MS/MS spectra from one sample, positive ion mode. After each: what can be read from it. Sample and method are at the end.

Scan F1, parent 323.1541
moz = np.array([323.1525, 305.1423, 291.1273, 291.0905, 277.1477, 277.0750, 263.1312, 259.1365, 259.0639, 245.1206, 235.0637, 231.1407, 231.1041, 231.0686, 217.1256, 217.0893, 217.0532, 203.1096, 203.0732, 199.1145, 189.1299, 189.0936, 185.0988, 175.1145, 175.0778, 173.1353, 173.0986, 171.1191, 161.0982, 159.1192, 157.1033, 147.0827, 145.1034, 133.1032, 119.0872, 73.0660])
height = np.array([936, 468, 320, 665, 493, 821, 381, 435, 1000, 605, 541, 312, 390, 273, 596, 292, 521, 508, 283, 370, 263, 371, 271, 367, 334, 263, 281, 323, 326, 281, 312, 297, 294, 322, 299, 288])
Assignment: Losses from the precursor: H2O to 305.1423, CH4O to 291.1273, CH2O2 to 277.1477. RT 427 s.

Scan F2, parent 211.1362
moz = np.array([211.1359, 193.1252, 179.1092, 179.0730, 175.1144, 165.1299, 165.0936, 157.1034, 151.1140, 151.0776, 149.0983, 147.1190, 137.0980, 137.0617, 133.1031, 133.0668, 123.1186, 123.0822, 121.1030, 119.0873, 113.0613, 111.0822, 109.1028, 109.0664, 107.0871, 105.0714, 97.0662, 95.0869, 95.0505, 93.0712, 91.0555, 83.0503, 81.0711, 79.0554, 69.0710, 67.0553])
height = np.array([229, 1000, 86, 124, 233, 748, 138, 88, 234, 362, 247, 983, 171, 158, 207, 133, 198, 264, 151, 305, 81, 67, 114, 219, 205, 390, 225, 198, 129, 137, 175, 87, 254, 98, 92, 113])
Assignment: Losses from the precursor: H2O to 193.1252, CH2O2 to 165.1299, C2H4O2 to 151.1140, CH2O2 + H2O to 147.1190. RT 429 s.

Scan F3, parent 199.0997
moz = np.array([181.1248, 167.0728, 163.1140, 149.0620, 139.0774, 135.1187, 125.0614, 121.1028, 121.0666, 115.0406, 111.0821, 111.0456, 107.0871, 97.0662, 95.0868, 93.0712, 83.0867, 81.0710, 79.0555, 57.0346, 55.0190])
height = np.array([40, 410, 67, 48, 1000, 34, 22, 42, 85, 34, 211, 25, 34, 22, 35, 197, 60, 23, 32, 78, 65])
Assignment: Losses from the precursor: CH4O to 167.0728, C2H4O2 to 139.0774. RT 430 s.

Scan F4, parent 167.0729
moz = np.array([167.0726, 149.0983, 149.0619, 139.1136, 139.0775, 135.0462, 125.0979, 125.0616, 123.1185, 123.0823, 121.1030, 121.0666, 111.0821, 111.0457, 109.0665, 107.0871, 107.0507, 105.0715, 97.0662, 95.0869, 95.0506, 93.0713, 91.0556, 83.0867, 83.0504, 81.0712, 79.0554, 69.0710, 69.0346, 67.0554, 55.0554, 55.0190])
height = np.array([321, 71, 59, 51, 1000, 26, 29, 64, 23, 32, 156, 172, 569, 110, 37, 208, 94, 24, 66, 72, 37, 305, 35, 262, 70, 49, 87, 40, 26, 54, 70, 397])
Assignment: Losses from the precursor: CO to 139.0775, CH2O2 to 121.0666. RT 430 s.

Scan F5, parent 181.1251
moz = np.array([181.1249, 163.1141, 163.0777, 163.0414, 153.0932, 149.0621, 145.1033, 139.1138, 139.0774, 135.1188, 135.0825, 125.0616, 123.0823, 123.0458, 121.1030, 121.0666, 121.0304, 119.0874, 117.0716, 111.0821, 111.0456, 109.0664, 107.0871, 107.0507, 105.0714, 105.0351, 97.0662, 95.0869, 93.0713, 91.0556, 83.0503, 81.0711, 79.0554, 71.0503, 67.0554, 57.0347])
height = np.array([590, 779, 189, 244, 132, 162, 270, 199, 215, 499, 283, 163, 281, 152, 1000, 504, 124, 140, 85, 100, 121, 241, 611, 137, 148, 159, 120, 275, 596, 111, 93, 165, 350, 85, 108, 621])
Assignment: Losses from the precursor: H2O to 163.1141, CH2O2 to 135.1188, C2H6O to 135.0825, C2H4O2 to 121.1030. RT 430 s.

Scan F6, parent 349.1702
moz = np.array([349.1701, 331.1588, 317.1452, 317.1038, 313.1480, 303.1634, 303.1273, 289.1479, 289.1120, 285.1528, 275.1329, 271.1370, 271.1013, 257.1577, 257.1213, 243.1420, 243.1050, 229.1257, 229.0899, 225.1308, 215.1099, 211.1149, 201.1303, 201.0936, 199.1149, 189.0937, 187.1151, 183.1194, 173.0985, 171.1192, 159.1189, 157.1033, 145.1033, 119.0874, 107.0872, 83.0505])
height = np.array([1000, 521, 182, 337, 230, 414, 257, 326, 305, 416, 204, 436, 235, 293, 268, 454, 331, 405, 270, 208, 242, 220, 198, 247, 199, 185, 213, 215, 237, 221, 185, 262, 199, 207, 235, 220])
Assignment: Probably not a sample metabolite as such: calcium adduct ion, CaC13H31N3O3S+. RT 431 s.

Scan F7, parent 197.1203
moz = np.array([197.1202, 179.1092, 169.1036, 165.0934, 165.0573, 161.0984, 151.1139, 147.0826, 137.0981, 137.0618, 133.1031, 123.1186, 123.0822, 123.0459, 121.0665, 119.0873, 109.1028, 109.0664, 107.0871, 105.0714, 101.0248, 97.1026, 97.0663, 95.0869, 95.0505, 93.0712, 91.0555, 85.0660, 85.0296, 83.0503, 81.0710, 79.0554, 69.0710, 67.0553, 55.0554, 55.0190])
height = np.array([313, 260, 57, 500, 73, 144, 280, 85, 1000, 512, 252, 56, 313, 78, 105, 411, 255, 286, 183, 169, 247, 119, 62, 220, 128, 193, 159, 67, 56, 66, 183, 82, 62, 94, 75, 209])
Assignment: Losses from the precursor: H2O to 179.1092, CH4O to 165.0934, CH2O2 to 151.1139, C2H4O2 to 137.0981. RT 431 s.

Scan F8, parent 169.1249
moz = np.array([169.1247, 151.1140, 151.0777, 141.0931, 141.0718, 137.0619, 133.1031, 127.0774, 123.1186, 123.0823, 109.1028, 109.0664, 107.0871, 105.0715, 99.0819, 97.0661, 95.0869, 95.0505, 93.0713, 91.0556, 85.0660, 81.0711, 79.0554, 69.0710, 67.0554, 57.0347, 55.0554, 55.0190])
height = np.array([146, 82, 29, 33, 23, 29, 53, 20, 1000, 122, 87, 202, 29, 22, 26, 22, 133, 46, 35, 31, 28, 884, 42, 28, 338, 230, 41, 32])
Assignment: Losses from the precursor: CH2O2 to 123.1186, C2H6O to 123.0823. RT 431 s.

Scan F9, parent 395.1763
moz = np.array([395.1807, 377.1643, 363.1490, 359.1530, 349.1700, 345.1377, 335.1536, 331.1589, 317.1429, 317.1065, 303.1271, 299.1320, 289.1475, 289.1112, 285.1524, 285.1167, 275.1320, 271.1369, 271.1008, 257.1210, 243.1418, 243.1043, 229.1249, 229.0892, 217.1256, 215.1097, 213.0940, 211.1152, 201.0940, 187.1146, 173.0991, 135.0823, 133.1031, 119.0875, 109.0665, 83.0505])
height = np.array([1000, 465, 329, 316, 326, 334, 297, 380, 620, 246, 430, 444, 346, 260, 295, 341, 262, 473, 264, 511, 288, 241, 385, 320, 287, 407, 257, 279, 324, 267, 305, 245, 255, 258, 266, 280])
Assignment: Probably not a sample metabolite as such: calcium adduct ion, CaC16H35O6S+. RT 432 s.

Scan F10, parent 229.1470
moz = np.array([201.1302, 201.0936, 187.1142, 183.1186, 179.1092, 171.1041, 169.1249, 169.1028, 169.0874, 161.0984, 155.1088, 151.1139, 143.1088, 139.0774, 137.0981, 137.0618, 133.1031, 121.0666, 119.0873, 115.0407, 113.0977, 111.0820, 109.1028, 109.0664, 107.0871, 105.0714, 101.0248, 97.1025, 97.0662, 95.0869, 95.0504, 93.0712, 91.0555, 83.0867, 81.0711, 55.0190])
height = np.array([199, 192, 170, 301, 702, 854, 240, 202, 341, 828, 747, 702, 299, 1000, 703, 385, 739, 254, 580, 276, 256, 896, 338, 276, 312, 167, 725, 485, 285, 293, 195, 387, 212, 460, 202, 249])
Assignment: Losses from the precursor: C2H4O2 to 169.1249. RT 433 s.

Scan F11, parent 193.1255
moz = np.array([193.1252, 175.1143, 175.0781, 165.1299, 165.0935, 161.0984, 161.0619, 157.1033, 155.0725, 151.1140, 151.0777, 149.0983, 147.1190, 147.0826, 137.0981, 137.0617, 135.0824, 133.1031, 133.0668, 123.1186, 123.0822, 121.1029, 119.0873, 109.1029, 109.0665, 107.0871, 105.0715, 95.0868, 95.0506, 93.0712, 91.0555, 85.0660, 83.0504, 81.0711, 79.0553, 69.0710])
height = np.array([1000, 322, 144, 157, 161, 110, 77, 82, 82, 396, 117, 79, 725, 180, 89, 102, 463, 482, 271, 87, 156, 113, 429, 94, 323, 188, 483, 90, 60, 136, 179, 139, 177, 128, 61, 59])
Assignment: Best ion formula, uncertain: C9H21O2S+. This spectrum alone may not be enough to confirm it. RT 434 s.

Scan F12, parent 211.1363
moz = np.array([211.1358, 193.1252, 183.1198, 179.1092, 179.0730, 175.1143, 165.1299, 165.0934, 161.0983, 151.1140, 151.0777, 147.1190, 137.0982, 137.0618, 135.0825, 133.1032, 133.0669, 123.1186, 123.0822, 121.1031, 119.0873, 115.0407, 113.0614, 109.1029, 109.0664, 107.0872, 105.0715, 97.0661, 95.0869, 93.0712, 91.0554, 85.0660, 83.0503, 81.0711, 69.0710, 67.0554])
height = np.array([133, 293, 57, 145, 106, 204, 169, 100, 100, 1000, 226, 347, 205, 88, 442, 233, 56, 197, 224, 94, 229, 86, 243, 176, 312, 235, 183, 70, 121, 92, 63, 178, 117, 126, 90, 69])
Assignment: Losses from the precursor: H2O to 193.1252, 2 H2O to 175.1143, CH2O2 to 165.1299, C2H4O2 to 151.1140. RT 435 s.

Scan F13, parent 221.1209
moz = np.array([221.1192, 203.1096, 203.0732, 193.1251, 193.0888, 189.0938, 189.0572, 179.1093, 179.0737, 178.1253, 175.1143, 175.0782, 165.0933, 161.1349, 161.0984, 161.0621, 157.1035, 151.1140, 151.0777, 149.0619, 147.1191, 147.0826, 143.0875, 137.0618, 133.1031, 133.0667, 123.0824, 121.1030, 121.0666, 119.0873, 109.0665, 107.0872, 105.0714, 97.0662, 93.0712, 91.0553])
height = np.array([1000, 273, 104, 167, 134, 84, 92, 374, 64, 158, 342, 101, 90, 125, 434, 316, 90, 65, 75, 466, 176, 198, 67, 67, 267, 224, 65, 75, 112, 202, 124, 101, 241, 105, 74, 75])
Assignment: Losses from the precursor: H2O to 203.1096, CO to 193.1251, C2H2O to 179.1093, CH2O2 to 175.1143. RT 436 s.

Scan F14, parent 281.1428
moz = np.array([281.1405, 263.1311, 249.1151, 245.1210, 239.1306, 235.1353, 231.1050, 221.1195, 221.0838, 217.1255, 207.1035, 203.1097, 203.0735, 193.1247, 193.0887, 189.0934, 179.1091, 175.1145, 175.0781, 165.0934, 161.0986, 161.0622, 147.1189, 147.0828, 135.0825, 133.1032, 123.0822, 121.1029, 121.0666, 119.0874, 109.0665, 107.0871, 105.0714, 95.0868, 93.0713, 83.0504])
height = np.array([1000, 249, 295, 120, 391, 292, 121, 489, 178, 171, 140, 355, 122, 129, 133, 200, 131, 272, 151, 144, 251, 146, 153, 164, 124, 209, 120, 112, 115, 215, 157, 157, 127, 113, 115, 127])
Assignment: Losses from the precursor: H2O to 263.1311, 2 H2O to 245.1210. RT 437 s.

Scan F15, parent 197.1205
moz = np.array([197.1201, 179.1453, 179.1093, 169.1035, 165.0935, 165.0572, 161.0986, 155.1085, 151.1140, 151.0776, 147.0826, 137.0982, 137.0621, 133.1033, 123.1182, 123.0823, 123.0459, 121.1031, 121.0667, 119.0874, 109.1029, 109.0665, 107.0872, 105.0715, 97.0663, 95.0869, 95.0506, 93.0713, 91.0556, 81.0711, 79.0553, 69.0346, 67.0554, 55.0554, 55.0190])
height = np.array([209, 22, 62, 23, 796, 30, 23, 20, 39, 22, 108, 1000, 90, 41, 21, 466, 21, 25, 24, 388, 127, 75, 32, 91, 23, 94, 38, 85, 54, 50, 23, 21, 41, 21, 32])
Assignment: Losses from the precursor: CH4O to 165.0935, C2H4O2 to 137.0982. RT 437 s.

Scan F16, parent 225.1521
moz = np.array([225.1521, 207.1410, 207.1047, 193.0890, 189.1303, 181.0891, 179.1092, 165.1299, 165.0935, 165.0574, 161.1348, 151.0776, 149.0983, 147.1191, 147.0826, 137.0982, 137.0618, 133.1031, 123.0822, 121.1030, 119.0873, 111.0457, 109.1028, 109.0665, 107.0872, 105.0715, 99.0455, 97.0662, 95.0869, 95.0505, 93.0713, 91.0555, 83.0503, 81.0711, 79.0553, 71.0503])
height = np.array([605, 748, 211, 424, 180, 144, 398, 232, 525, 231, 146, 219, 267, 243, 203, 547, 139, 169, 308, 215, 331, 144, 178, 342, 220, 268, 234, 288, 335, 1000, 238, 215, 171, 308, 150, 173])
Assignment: Losses from the precursor: H2O to 207.1410, 2 H2O to 189.1303, C2H6O to 179.1092, C2H4O2 to 165.1299. RT 437 s.

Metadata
Source given for the study: environmental samples
Preparation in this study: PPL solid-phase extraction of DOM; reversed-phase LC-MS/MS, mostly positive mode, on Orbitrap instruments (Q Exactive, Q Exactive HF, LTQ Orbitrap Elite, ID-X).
Extract: PPL solid-phase extraction
Method: laboratory 16
Material: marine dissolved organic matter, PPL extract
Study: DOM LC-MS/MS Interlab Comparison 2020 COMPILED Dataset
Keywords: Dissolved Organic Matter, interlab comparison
